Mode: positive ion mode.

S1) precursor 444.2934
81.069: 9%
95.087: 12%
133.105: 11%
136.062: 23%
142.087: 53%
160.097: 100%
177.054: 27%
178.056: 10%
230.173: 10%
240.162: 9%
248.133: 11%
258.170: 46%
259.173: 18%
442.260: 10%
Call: By mass alone: 160.097 C7H14NO3+, 142.087 C7H12NO2+, 136.062 C5H6N5+, 81.069 C6H9+. Commonly read as 136.062 (protonated adenine), though other structures fit. Retention 247 s.

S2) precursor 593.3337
271.146: 3%
325.157: 3%
343.166: 44% C19H23N2O4+
344.173: 100% C19H24N2O4+•
345.178: 30%
346.182: 4%
468.250: 20% C26H34N3O5+
469.257: 19%
470.265: 24% C26H36N3O5+
471.269: 6%
593.333: 36% C33H45N4O6+ (precursor)
Call: Likely formula C33H44N4O6 ([M+H]+, ion C33H45N4O6+). Likely class: Tetrapyrroles and derivatives. Retention 250 s.
Chance of each structure for C33H44N4O6 [M+H]+: CCC1=C(C)C(=O)NC1CC1=NC(=Cc2[nH]c(CC3NC(=O)C(CC)C3C)c(C)c2CCC(=O)O)C(CCC(=O)O)=C1C (in silico), p=0.12; CCC=C(C)C(Cc1[nH]c(C=C2N=C(CC3NC(=O)C(C)=C3CC)C(C)=C2CCC(=O)O)c(CCC(=O)O)c1C)NC=O, p=0.04; none of these, p=0.84

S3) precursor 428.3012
98.096: 11% C6H12N+
101.060: 9% C5H9O2+
102.058: 6%
118.088: 24% C5H12NO2+
126.092: 41% C7H12NO+
144.102: 100% C7H14NO2+
145.103: 8%
195.136: 16%
224.166: 7% C13H22NO2+
242.175: 13%
338.233: 25% C19H32NO4+
356.243: 44% C19H34NO5+
357.251: 11%
428.300: 17% C23H42NO6+ (precursor)
Call: Tentative composition C23H42NO6+. Retention 258 s.

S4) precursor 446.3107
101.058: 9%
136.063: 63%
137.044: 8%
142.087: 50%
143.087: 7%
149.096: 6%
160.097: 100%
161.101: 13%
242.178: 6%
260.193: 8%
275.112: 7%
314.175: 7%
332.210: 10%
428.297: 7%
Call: By mass alone: 160.097 C7H14NO3+, 143.087 C11H11+, 142.087 C7H12NO2+, 136.063 C5H6N5+. Commonly read as 136.063 (protonated adenine), though other structures fit. Retention 259 s.

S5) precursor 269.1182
97.068: 7%
103.054: 9% C8H7+
107.051: 7%
107.085: 6%
116.001: 7%
119.085: 13%
121.067: 7%
133.064: 19%
162.068: 13% C10H10O2+•
175.076: 100% C11H11O2+
176.081: 16%
209.092: 15%
251.109: 8%
267.119: 8%
Call: Tentative composition C17H17O3+. This scan alone may not settle the call. Retention 261 s.

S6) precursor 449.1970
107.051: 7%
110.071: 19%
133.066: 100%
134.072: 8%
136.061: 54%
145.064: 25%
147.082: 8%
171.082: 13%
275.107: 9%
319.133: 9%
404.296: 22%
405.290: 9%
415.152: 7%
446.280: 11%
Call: The ion is C27H29O6+. This scan alone may not settle the call. Retention 265 s.

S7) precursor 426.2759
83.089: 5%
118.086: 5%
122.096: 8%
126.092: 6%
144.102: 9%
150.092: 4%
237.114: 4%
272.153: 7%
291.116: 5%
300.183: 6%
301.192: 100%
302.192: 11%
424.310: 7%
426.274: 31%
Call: By mass alone: 126.092 C7H12NO+, 118.086 C5H12NO2+. Tentative formulas, best first: C25H36N3O3+ (score 0.34, explains 56%). Retention 266 s.

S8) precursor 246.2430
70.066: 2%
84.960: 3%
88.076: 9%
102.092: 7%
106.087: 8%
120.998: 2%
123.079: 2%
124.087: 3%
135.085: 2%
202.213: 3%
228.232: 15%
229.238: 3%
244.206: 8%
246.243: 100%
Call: The ion is C14H32NO2+. This scan alone may not settle the call. Retention 273 s.

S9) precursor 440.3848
72.082: 2%
95.087: 2% C7H11+
109.102: 3% C8H13+
114.091: 11% C6H12NO+
123.117: 2% C9H15+
126.128: 5% C8H16N+
131.118: 2% C6H15N2O+
185.165: 16% C10H21N2O+
193.196: 3% C14H25+
202.192: 2% C10H24N3O+
310.275: 25% C19H36NO2+
311.277: 5%
381.347: 4%
440.385: 100% C25H50N3O3+ (precursor)
Call: Tentative composition C25H50N3O3+. Retention 275 s.

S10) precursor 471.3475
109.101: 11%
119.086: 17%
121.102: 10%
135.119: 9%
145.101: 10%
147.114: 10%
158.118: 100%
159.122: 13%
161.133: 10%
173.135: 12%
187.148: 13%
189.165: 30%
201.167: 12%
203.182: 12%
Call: The ion is C30H47O4+. This scan alone may not settle the call. Much of the strong signal is not assigned to this ion. Retention 279 s.

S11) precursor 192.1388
91.055: 51% C7H7+
92.057: 7%
93.073: 7%
105.071: 6% C8H9+
107.051: 10%
109.063: 8%
119.050: 100% C8H7O+
120.052: 5%
135.045: 15%
192.141: 9%
Call: The ion is C12H18NO+. Likely class: Benzene and substituted derivatives. This scan alone may not settle the call. Retention 283 s.

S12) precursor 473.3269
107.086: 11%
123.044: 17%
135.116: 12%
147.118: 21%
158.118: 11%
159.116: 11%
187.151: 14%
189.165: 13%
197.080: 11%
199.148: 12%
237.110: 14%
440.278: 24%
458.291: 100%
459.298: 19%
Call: Tentative composition C29H45O5+. This scan alone may not settle the call. Much of the strong signal is not assigned to this ion. Retention 283 s.

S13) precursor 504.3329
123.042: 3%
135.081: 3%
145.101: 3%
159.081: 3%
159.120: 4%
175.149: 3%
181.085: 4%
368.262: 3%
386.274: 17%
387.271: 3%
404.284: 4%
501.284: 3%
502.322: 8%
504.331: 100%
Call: By mass alone: 145.101 C11H13+, 135.081 C9H11O+. Retention 288 s.

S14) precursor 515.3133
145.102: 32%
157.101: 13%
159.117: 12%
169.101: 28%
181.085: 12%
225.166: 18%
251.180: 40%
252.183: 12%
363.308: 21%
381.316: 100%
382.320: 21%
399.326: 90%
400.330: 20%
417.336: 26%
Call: Tentative composition C27H48O7P+. Retention 302 s.

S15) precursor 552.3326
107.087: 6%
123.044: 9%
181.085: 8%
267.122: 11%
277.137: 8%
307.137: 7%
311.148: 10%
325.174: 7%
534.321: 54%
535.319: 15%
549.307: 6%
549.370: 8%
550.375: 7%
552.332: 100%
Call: Tentative composition C33H46NO6+. This scan alone may not settle the call. Retention 309 s.

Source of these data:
Organism or sample type: Rhinoceros unicornis
Mass spectrometer: maXis
Study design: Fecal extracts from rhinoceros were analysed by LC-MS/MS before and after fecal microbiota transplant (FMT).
Extract: methanol
Material: feces
Method: maXis C18 UHPLC positive
Dataset: SD Zoo - Rhino FMT - Maxis
